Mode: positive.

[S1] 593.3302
124.076	8	C7H10NO+
177.055	4
180.102	100	C10H14NO2+
301.108	6	C17H17O5+
303.171	53	C17H23N2O3+
343.166	6	C19H23N2O4+
344.174	9
468.250	9	C26H34N3O5+ (loss of C7H11NO)
575.318	4
593.327	26
Tentatively Urobilinogen, CCC1=C(C)C(Cc2[nH]c(Cc3[nH]c(CC4NC(=O)C(C)=C4CC)c(C)c3CCC(=O)O)c(CCC(=O)O)c2C)NC1=O (C33H44N4O6, [M+H]+). It comes off at 7.6 min.
Chance of each structure for C33H44N4O6 [M+H]+: Urobilinogen, CCC1=C(C)C(Cc2[nH]c(Cc3[nH]c(CC4NC(=O)C(C)=C4CC)c(C)c3CCC(=O)O)c(CCC(=O)O)c2C)NC1=O 0.69 | CCC1=C(C)C(Cc2[nH]c(Cc3[nH]c(CC4NC(=O)C(CC)=C4C)c(C)c3CCC(=O)O)c(CCC(=O)O)c2C)NC1=O 0.06 | none of these 0.25

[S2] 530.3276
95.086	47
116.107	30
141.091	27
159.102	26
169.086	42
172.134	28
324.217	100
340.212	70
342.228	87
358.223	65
By mass alone: 172.134 C9H18NO2+, 159.102 C8H15O3+, 141.091 C8H13O2+, 116.107 C6H14NO+, 95.086 C7H11+. No confident formula. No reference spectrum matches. It comes off at 7.6 min.

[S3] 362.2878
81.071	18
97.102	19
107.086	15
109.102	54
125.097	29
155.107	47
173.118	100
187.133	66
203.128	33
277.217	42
By mass alone: 155.107 C9H15O2+, 125.097 C8H13O+, 109.102 C8H13+, 107.086 C8H11+, 97.102 C7H13+, 81.071 C6H9+. No confident formula. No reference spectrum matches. It comes off at 7.7 min.

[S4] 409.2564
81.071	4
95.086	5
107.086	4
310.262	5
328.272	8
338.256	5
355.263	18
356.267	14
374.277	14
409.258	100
By mass alone: 107.086 C8H11+, 95.086 C7H11+, 81.071 C6H9+. No confident formula. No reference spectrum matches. It comes off at 7.7 min.

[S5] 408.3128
147.117	14	C11H15+
161.133	15	C12H17+
215.180	15	C16H23+ (loss of C8H19NO4)
309.258	39	C23H33+ (loss of CH9NO4)
319.242	12	C24H31+ (loss of H11NO4)
327.268	56	C23H35O+ (loss of CH7NO3)
337.253	30	C24H33O+ (loss of H9NO3)
355.263	97	C24H35O2+ (loss of 2 H2O + NH3)
373.274	100	C24H37O3+ (loss of H2O + NH3)
391.284	30	C24H39O4+ (loss of NH3)
Tentatively 12-Ketolithocholic acid, CC(CCC(=O)O)C1CCC2C3CCC4CC(O)CCC4(C)C3CC(=O)C12C (C24H38O4, [M+NH4]+). It comes off at 7.7 min.
Chance of each structure for C24H38O4 [M+NH4]+: 12-Ketolithocholic acid, CC(CCC(=O)O)C1CCC2C3CCC4CC(O)CCC4(C)C3CC(=O)C12C 0.56 | 7beta-Hydroxy-12-oxo-5beta-cholan-24-oic Acid, CC(CCC(=O)O)C1CCC2C3C(O)CC4CCCCC4(C)C3CC(=O)C12C 0.07 | 3a,7k-chenodeoxy-cholic-acid, CC(CCC(=O)O)C1CCC2C3C(=O)CC4CC(O)CCC4(C)C3CCC12C 0.06 | none of these 0.31

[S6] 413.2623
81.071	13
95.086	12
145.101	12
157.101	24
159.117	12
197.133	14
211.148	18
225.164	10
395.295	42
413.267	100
By mass alone: 159.117 C12H15+, 157.101 C12H13+, 145.101 C11H13+, 95.086 C7H11+, 81.071 C6H9+. No confident formula. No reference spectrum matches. It comes off at 7.8 min.

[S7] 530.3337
95.086	15	C7H11+
109.102	11	C8H13+
112.113	20	C7H14N+
154.123	17	C9H16NO+
170.118	33	C9H16NO2+
172.133	33	C9H18NO2+
264.196	17	C16H26NO2+
282.207	35	C16H28NO3+
324.217	100	C18H30NO4+
342.228	92	C18H32NO5+ (loss of C9H16O4)
Ion formula probably C27H48NO9+. It comes off at 7.8 min.

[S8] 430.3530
118.087	7	C5H12NO2+
130.123	100	C7H16NO+
230.212	42	C13H28NO2+
285.185	25
316.249	10	C17H34NO4+ (loss of C7H14O)
335.237	9
353.248	16
371.258	14
389.269	25
430.352	35	precursor
Ion formula probably C24H48NO5+. It comes off at 7.8 min.

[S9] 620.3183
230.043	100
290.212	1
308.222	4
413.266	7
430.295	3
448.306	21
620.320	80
Tentative formulas, best first: C29H51NO11P+ (100% of fragment height); C31H46N3O10+ (100% of fragment height). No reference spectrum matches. It comes off at 7.8 min.

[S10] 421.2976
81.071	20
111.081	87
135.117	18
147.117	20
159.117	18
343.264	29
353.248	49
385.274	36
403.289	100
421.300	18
By mass alone: 159.117 C12H15+, 147.117 C11H15+, 135.117 C10H15+, 111.081 C7H11O+, 81.071 C6H9+. Tentative formulas, best first: C24H42N2O2P+ (89% of fragment height). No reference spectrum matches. It comes off at 7.8 min.

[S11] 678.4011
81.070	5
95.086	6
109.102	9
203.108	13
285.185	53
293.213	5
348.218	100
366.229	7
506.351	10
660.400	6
By mass alone: 109.102 C8H13+, 95.086 C7H11+, 81.070 C6H9+. Tentative formulas, best first: C40H56NO8+ (89% of fragment height). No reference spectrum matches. It comes off at 7.8 min.

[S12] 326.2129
81.071	100	C6H9+
93.070	21	C7H9+
95.086	55	C7H11+
107.086	21	C8H11+
109.102	38	C8H13+
121.102	42	C9H13+
122.027	59	C3H8NO2S+
123.117	26	C9H15+ (piece *C=C(C)CCC=C(C)C)
135.117	22	C10H15+ (loss of C8H17NO2S)
149.133	46	C11H17+ (loss of C7H15NO2S)
[M+H]+ of C18H31NO2S, probably S-farnesylcysteine, CC(C)=CCCC(C)=CCCC(C)=CCSCC(N)C(=O)O. It comes off at 7.9 min.
Chance of each structure for C18H31NO2S [M+H]+: S-farnesylcysteine, CC(C)=CCCC(C)=CCCC(C)=CCSCC(N)C(=O)O 0.70 | CC(C)=CCCC(C)=CCCC(C)=CCNC(CS)C(=O)O 0.08 | none of these 0.22

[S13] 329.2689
81.071	92	C6H9+
95.086	91	C7H11+
109.102	41	C8H13+
113.097	28	C7H13O+
121.102	28	C9H13+
123.117	38	C9H15+
149.133	25	C11H17+ (loss of C8H20O4)
261.222	37	C18H29O+ (loss of CH8O3)
279.232	100	C18H31O2+ (loss of CH6O2)
293.248	36	C19H33O2+ (loss of 2 H2O)
Tentatively the lipid FA 18:1;O2 methyl ester (C19H36O4, [M+H]+). It comes off at 7.9 min.

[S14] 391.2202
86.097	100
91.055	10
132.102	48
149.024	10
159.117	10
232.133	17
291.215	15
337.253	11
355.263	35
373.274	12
By mass alone: 159.117 C12H15+, 132.102 C6H14NO2+, 91.055 C7H7+, 86.097 C5H12N+. Often a marker: 86.097 (leucine or isoleucine immonium); isomers are possible. No confident formula. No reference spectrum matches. It comes off at 7.9 min.

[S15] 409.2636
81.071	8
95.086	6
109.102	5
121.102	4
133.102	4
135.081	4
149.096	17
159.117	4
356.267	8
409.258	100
By mass alone: 159.117 C12H15+, 149.096 C10H13O+, 135.081 C9H11O+, 133.102 C10H13+, 121.102 C9H13+, 109.102 C8H13+, 95.086 C7H11+, 81.071 C6H9+. No confident formula. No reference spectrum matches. It comes off at 7.9 min.

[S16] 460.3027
81.071	22	C6H9+
95.086	21	C7H11+
136.062	100
379.264	15
396.290	21	C24H39NNaO2+ (loss of CH2O2 + H2O)
397.274	21	C24H38NaO3+ (loss of CH5NO2)
406.295	14
414.301	28
424.306	43
442.318	25
Ion formula probably C25H43NNaO5+. Another ion of the same compound would help confirm this. It comes off at 7.9 min.

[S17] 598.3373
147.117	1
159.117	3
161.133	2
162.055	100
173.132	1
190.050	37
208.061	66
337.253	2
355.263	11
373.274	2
Tentative formulas, best first: C34H48NO8+ (100% of fragment height); C27H53NO11P+ (100% of fragment height). Under C34H48NO8+: peaks explained: 355.263 C24H35O2+, 208.061 C10H10NO4+, 190.050 C10H8NO3+, 162.055 C9H8NO2+. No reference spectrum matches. It comes off at 7.9 min.

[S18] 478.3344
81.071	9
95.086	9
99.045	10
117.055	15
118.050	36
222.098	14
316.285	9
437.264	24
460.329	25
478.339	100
By mass alone: 118.050 C4H8NO3+, 117.055 C5H9O3+, 99.045 C5H7O2+, 95.086 C7H11+, 81.071 C6H9+. No confident formula. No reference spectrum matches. It comes off at 7.9 min.

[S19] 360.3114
81.071	42	C6H9+
95.086	42	C7H11+
109.102	39	C8H13+
121.102	23	C9H13+
261.221	28	C18H29O+ (loss of C2H13NO3)
275.200	21
279.232	100	C18H31O2+ (loss of C2H11NO2)
293.210	18
297.242	54	C18H33O3+ (loss of C2H9NO)
358.225	40
Ion formula probably C20H42NO4+. It comes off at 7.9 min.

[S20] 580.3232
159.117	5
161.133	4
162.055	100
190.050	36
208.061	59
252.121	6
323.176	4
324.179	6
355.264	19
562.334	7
By mass alone: 159.117 C12H15+. Tentative formulas, best first: C29H46N3O9+ (92% of fragment height); C27H51NO10P+ (92% of fragment height). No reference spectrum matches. It comes off at 8.0 min.

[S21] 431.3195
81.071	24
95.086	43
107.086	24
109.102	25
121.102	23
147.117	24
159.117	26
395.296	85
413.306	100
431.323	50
By mass alone: 159.117 C12H15+, 147.117 C11H15+, 121.102 C9H13+, 109.102 C8H13+, 107.086 C8H11+, 95.086 C7H11+, 81.071 C6H9+. No confident formula. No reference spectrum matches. It comes off at 8.0 min.

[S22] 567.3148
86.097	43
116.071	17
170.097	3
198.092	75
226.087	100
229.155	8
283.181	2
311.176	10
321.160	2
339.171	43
By mass alone: 116.071 C5H10NO2+, 86.097 C5H12N+. Often a marker: 86.097 (leucine or isoleucine immonium); isomers are possible. No confident formula. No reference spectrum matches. It comes off at 8.0 min.

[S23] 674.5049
81.071	7	C6H9+
99.081	6	C6H11O+
115.076	13	C6H11O2+
117.091	100	C6H13O2+
173.118	5	C9H17O3+
175.133	37	C9H19O3+
233.175	11	C12H25O4+
277.216	6	C18H29O2+
291.193	9
309.205	5
Tentatively PPG (11), CC(O)COC(C)COC(C)COC(C)COC(C)COC(C)COC(C)COC(C)COC(C)COC(C)COC(C)CO (C33H68O12, [M+NH4]+). It comes off at 8.0 min.
Chance of each structure for C33H68O12 [M+NH4]+: PPG (11), CC(O)COC(C)COC(C)COC(C)COC(C)COC(C)COC(C)COC(C)COC(C)COC(C)COC(C)CO 0.68 | none of these 0.32

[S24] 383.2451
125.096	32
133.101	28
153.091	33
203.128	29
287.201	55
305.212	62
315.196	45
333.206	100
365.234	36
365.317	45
By mass alone: 133.101 C10H13+, 125.096 C8H13O+. No confident formula. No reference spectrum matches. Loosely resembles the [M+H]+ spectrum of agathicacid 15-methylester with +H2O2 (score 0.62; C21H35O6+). It comes off at 8.0 min.

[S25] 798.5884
145.101	12	C11H13+
149.133	4	C11H17+
215.179	4	C16H23+
245.153	3
309.258	68	C23H33+
319.242	5	C24H31+
337.253	20	C24H33O+
355.263	61	C24H35O2+
373.274	88	C24H37O3+
391.284	100	C24H39O4+
Likely 12-Ketolithocholic acid, CC(CCC(=O)O)C1CCC2C3CCC4CC(O)CCC4(C)C3CC(=O)C12C or a close isomer (C24H38O4, [2M+NH4]+). Another ion of the same compound would help confirm this. It comes off at 8.1 min.

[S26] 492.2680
86.098	9
158.118	8	C8H16NO2+
169.134	8	C9H17N2O+
174.092	15	C11H12NO+
243.149	14	C15H19N2O+
259.181	7	C16H23N2O+
287.176	20	C17H23N2O2+
289.155	15	C16H21N2O3+
333.181	100	C18H25N2O4+ (loss of C7H13NO3)
492.267	9	precursor
Ion formula probably C25H38N3O7+. It comes off at 8.1 min.

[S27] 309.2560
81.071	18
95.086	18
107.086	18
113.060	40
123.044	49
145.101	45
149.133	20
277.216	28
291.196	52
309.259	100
By mass alone: 149.133 C11H17+, 145.101 C11H13+, 123.044 C7H7O2+, 113.060 C6H9O2+, 107.086 C8H11+, 95.086 C7H11+, 81.071 C6H9+. No confident formula. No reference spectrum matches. It comes off at 8.1 min.

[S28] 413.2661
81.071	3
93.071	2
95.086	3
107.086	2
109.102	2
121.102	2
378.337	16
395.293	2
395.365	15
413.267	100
Composition C24H38NaO4+; not identified further. Another ion of the same compound would help confirm this. It comes off at 8.2 min.

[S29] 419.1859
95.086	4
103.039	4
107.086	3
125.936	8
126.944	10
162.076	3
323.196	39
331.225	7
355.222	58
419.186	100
By mass alone: 107.086 C8H11+, 103.039 C4H7O3+, 95.086 C7H11+. No confident formula. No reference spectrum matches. It comes off at 8.2 min.

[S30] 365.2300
81.071	2	C6H9+
93.071	1	C7H9+
95.086	2	C7H11+
107.086	1
119.086	1	C9H11+
133.102	1
135.118	1
347.220	30	C19H32NaO4+ (loss of H2O)
348.291	4
365.231	100	precursor
Likely formula C19H34O5 ([M+Na]+, ion C19H34NaO5+). It comes off at 8.2 min.

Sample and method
Species: Mus musculus
MS platform: Q Exactive
Study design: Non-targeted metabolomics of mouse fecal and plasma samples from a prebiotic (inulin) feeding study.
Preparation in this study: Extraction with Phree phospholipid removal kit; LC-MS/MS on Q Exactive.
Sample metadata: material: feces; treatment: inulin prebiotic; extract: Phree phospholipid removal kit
Title: Plasma and Fecal Samples
Repository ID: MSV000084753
